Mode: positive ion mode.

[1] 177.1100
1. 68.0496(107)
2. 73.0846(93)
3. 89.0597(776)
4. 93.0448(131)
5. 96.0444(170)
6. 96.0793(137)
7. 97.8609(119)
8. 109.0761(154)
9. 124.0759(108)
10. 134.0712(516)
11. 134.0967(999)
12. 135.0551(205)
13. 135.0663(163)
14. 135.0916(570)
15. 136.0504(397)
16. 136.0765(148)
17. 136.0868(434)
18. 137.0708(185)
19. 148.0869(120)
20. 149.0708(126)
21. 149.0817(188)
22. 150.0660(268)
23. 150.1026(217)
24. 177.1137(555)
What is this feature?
Possibly a dimer of the ion at 89.0597. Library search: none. No confident formula. Observed at 11.7 min.

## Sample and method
MS platform: Q Exactive
Sample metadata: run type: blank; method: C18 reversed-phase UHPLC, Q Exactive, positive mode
Data set: SEED - Rat Cecum
